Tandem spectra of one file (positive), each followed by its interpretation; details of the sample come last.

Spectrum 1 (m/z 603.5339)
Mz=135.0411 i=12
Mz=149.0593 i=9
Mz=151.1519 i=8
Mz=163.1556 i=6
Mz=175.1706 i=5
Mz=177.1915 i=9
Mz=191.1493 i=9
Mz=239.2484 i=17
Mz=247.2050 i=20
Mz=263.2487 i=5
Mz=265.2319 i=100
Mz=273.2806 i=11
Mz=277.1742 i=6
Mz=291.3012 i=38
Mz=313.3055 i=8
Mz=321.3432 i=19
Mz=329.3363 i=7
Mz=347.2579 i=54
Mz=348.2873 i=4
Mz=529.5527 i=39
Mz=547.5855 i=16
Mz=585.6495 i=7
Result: Best ion formula, uncertain: C39H71O4+. Much of the strong signal is not assigned to this ion. It comes off at 51.2 min.

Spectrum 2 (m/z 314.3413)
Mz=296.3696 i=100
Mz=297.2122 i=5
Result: Best ion formula, uncertain: C20H44NO+. Much of the strong signal is not assigned to this ion. It comes off at 51.2 min.

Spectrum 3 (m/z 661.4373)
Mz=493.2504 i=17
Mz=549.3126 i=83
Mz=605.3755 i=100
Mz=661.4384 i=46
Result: Mass differences fit C4H8 to 605.3755. Ranked ion formulas (unconfirmed): C42H62O4P+ (score 0.32, explains 100%). It comes off at 51.2 min.

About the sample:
Organism or sample type: Homo sapiens
Acquired on: LTQ Orbitrap Velos
Preparation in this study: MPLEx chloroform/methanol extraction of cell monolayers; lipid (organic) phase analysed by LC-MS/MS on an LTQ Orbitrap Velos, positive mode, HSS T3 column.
Sample metadata: time: 36 h; treatment: mock infection; method: lipidomics LC-MS/MS positive mode, HSS T3 column, LTQ Orbitrap Velos; material: primary human airway epithelial cells
Title: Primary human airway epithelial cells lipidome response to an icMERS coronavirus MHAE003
